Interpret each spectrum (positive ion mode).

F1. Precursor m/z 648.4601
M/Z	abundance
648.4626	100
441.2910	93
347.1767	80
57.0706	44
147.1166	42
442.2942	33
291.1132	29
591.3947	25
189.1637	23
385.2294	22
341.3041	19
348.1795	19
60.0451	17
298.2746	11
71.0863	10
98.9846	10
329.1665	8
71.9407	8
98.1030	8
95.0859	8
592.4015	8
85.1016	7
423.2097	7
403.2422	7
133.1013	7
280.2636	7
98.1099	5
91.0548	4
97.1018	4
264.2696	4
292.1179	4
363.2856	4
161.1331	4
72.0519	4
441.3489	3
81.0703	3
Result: Ion C42H64O3P+, likely [M+H]+ of C42H63O3P; structure open. The selected precursor is its M+1 isotope peak. Eluted at 578 s.

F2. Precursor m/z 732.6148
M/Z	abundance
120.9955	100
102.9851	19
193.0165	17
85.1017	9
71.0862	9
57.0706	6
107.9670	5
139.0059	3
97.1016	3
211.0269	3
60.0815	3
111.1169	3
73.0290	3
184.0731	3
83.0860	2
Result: Tentative composition C42H86NO6S+. Eluted at 575 s.
Peak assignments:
  57.0706 C4H9+
  71.0862 C5H11+
  85.1017 C6H13+
  102.9851 C3H3O2S+
  120.9955 C3H5O3S+
  193.0165 C6H9O5S+
Structure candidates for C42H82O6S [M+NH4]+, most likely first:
  octadecyl 3-(3-octadecoxy-3-oxopropyl)sulfonylpropanoate, CCCCCCCCCCCCCCCCCCOC(=O)CCS(=O)(=O)CCC(=O)OCCCCCCCCCCCCCCCCCC, p=24%
  none of these, p=76%

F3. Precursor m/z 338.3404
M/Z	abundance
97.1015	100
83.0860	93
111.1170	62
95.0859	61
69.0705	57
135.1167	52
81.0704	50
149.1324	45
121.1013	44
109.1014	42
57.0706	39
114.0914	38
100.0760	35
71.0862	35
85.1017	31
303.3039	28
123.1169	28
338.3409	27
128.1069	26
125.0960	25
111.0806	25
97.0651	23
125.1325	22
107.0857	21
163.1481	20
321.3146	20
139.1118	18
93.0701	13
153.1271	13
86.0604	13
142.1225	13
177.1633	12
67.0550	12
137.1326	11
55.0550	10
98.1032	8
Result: Tentative composition C22H44NO+. Eluted at 579 s.
Peak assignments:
  55.0550 C4H7+
  57.0706 C4H9+
  67.0550 C5H7+
  69.0705 C5H9+
  71.0862 C5H11+
  81.0704 C6H9+
  83.0860 C6H11+
  85.1017 C6H13+
  86.0604 C4H8NO+
  93.0701 C7H9+
  95.0859 C7H11+
  97.0651 C6H9O+
  97.1015 C7H13+
  100.0760 C5H10NO+
  107.0857 C8H11+
  109.1014 C8H13+
  111.0806 C7H11O+
  111.1170 C8H15+
  114.0914 C6H12NO+
  121.1013 C9H13+
  125.0960 C8H13O+
  125.1325 C9H17+
  128.1069 C7H14NO+
  135.1167 C10H15+
  137.1326 C10H17+
  139.1118 C9H15O+
  142.1225 C8H16NO+
  149.1324 C11H17+
  153.1271 C10H17O+
  163.1481 C12H19+
  177.1633 C13H21+
  321.3146 C22H41O+ loss of NH3
  338.3409 precursor

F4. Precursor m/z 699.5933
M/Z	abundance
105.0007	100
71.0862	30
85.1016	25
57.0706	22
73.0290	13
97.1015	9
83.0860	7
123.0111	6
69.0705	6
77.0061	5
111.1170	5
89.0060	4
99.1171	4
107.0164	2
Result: Tentative composition C42H83O5S+. Class: Carboxylic acids and derivatives. Eluted at 577 s.
Peak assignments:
  57.0706 C4H9+
  69.0705 C5H9+
  71.0862 C5H11+
  73.0290 C3H5O2+
  77.0061 C2H5OS+
  83.0860 C6H11+
  85.1016 C6H13+
  89.0060 C3H5OS+
  97.1015 C7H13+
  105.0007 C3H5O2S+
  111.1170 C8H15+
  123.0111 C3H7O3S+

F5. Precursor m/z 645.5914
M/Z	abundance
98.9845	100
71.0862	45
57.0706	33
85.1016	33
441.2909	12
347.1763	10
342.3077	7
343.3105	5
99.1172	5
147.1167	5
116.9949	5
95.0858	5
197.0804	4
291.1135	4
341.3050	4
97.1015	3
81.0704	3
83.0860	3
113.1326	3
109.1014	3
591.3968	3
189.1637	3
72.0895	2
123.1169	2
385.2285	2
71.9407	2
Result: Ion C39H82O4P+, likely [M+H]+ of C39H81O4P; structure open. Eluted at 576 s.
Peak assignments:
  57.0706 C4H9+
  71.0862 C5H11+
  85.1016 C6H13+
  95.0858 C7H11+
  98.9845 H4O4P+
  99.1172 C7H15+
  147.1167 C11H15+
Structure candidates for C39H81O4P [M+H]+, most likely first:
  tris(11-methyldodecyl) phosphate, CC(C)CCCCCCCCCCOP(=O)(OCCCCCCCCCCC(C)C)OCCCCCCCCCCC(C)C, p=6%
  tritridecyl phosphate, CCCCCCCCCCCCCOP(=O)(OCCCCCCCCCCCCC)OCCCCCCCCCCCCC, p=5%
  none of these, p=89%

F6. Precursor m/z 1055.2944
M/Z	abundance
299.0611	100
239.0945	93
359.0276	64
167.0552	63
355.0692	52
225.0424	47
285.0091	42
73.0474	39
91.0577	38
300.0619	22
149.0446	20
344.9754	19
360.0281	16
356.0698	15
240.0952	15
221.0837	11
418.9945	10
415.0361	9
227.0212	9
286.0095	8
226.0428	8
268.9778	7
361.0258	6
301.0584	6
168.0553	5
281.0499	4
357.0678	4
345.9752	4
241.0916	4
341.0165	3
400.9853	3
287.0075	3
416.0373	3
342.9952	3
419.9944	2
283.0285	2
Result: Reads as siloxane background ion. Eluted at 575 s.

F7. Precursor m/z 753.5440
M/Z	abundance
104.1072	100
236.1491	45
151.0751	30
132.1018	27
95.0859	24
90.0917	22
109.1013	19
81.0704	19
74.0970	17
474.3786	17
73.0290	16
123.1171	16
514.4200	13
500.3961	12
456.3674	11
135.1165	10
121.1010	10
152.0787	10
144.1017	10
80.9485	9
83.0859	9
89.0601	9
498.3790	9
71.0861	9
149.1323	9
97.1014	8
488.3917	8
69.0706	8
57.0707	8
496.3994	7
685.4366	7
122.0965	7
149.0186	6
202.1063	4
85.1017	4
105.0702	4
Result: Low-mass fragments fit 149.1323 C11H17+, 135.1165 C10H15+, 122.0965 C8H12N+, 121.1010 C9H13+, 109.1013 C8H13+, 104.1072 C5H14NO+, 97.1014 C7H13+, 95.0859 C7H11+, 90.0917 C4H12NO+, 89.0601 C4H9O2+, 83.0859 C6H11+, 81.0704 C6H9+, 74.0970 C4H12N+, 73.0290 C3H5O2+, 71.0861 C5H11+, 69.0706 C5H9+, 57.0707 C4H9+. Possible markers: 104.1072 (choline). No formula scored well. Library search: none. Eluted at 579 s.

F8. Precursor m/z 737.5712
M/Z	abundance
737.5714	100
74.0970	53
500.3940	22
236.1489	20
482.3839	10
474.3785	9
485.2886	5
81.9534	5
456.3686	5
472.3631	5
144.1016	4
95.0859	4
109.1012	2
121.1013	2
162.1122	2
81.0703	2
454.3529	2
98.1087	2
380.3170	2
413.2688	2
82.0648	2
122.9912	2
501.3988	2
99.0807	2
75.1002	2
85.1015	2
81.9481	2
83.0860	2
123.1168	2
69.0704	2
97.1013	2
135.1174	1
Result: Low-mass fragments fit 95.0859 C7H11+, 74.0970 C4H12N+. No formula scored well. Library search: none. Eluted at 576 s.

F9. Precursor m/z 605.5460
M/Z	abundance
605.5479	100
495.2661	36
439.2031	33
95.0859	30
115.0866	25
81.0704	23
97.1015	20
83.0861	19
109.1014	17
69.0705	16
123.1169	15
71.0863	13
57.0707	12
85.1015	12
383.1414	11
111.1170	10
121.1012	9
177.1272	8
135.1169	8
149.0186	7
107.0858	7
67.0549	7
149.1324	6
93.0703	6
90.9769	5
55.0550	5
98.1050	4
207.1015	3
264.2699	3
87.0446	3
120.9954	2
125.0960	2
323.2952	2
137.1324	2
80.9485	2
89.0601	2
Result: The ion is C37H74NaO4+. Class: Glycerolipids. This ion alone may not settle the call. Eluted at 577 s.
Peak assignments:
  55.0550 C4H7+
  57.0707 C4H9+
  67.0549 C5H7+
  69.0705 C5H9+
  71.0863 C5H11+
  81.0704 C6H9+
  83.0861 C6H11+
  85.1015 C6H13+
  87.0446 C4H7O2+
  93.0703 C7H9+
  95.0859 C7H11+
  97.1015 C7H13+
  107.0858 C8H11+
  109.1014 C8H13+
  111.1170 C8H15+
  121.1012 C9H13+
  125.0960 C8H13O+
  135.1169 C10H15+
  137.1324 C10H17+
  149.1324 C11H17+
  177.1272 C12H17O+
  323.2952 C21H39O2+
  605.5479 precursor

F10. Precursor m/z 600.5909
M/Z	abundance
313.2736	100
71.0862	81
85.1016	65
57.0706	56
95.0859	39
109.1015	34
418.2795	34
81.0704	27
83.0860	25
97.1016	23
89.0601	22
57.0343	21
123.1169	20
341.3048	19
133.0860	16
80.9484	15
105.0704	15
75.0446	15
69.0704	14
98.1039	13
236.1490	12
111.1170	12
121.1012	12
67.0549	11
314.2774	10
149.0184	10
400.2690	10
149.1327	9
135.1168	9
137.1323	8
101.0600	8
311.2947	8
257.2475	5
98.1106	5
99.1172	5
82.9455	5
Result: [M+NH4]+ of C37H74O4; a weak lead is 2,3-dihydroxypropyl 6,6-bis(6-methylheptyl)octadecanoate, CCCCCCCCCCCCC(CCCCCC(C)C)(CCCCCC(C)C)CCCCC(=O)OCC(O)CO or something close to it. Class: Glycerolipids. Eluted at 580 s.
Peak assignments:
  57.0343 C3H5O+
  57.0706 C4H9+
  67.0549 C5H7+
  69.0704 C5H9+
  71.0862 C5H11+
  75.0446 C3H7O2+
  81.0704 C6H9+
  83.0860 C6H11+
  85.1016 C6H13+
  95.0859 C7H11+
  97.1016 C7H13+
  99.1172 C7H15+
  101.0600 C5H9O2+
  105.0704 C8H9+
  109.1015 C8H13+
  111.1170 C8H15+
  121.1012 C9H13+
  135.1168 C10H15+
  137.1323 C10H17+
  149.1327 C11H17+
  257.2475 C16H33O2+
  311.2947 C20H39O2+
  313.2736 C19H37O3+

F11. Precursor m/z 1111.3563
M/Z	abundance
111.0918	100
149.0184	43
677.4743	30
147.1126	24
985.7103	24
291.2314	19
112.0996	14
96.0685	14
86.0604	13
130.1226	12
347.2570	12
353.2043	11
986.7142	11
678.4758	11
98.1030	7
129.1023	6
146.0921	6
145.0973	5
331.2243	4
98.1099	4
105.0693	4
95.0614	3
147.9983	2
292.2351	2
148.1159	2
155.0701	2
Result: Low-mass fragments fit 147.1126 C6H15N2O2+, 146.0921 C5H12N3O2+, 145.0973 C6H13N2O2+, 129.1023 C6H13N2O+, 111.0918 C6H11N2+, 86.0604 C4H8NO+. No formula scored well. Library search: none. Eluted at 578 s.

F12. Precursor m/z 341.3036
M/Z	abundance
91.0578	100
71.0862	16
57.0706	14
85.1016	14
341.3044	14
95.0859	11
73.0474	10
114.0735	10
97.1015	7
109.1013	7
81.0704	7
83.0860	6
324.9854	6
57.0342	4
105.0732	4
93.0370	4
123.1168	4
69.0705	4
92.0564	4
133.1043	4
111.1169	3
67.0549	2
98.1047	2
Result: The ion is C21H41O3+. Much of the strong signal is not assigned to this ion. Eluted at 576 s.

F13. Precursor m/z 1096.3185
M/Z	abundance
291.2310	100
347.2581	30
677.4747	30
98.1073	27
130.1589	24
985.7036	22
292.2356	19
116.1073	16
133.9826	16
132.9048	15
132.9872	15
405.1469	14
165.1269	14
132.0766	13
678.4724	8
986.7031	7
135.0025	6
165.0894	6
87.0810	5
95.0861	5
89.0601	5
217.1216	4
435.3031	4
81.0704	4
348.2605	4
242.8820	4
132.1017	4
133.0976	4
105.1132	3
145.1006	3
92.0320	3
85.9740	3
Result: Low-mass fragments fit 130.1589 C8H20N+, 116.1073 C6H14NO+, 95.0861 C7H11+, 87.0810 C5H11O+. No formula scored well. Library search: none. Eluted at 579 s.

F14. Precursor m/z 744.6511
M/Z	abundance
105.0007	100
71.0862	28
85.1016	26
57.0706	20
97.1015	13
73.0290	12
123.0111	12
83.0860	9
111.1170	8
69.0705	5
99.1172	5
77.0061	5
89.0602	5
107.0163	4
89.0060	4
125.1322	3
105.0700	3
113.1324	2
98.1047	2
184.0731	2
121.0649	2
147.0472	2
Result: Ion C44H90NO5S+, likely [M+NH4]+ of C44H86O5S; structure open. Eluted at 579 s.
Peak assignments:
  57.0706 C4H9+
  69.0705 C5H9+
  71.0862 C5H11+
  73.0290 C3H5O2+
  77.0061 C2H5OS+
  83.0860 C6H11+
  85.1016 C6H13+
  97.1015 C7H13+
  99.1172 C7H15+
  105.0007 C3H5O2S+
  111.1170 C8H15+
  123.0111 C3H7O3S+

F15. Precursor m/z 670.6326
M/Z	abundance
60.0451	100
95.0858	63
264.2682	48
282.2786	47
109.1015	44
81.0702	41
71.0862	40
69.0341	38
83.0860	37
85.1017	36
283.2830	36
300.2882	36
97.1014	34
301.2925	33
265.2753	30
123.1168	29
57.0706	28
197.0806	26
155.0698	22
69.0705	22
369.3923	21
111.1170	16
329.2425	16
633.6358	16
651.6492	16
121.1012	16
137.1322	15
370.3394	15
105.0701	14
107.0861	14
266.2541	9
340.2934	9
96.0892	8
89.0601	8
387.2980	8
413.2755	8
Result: Probably Cer 41:0;O4, C41H83NO5, as [M+H]+. Eluted at 576 s.
Peak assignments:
  57.0706 C4H9+
  60.0451 C2H6NO+
  69.0341 C4H5O+
  69.0705 C5H9+
  71.0862 C5H11+
  81.0702 C6H9+
  83.0860 C6H11+
  85.1017 C6H13+
  95.0858 C7H11+
  97.1014 C7H13+
  105.0701 C8H9+
  107.0861 C8H11+
  109.1015 C8H13+
  111.1170 C8H15+
  121.1012 C9H13+
  137.1322 C10H17+
  155.0698 C8H11O3+
  264.2682 C18H34N+
  282.2786 C18H36NO+

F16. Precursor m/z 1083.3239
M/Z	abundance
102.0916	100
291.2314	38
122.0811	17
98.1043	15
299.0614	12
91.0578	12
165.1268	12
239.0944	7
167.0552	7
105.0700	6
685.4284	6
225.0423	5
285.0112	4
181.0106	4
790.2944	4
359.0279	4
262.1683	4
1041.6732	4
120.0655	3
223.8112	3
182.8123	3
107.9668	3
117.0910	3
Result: Low-mass fragments fit 122.0811 C4H12NO3+, 105.0700 C8H9+, 102.0916 C5H12NO+. No formula scored well. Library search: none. Eluted at 577 s.

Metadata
Source: Mus musculus
Instrument: Q Exactive Plus
Study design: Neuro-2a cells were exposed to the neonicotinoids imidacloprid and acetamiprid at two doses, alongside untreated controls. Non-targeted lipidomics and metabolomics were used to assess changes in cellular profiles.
Strain: Neuro-2a
Material: cells
Treatment: acetamiprid
Dataset: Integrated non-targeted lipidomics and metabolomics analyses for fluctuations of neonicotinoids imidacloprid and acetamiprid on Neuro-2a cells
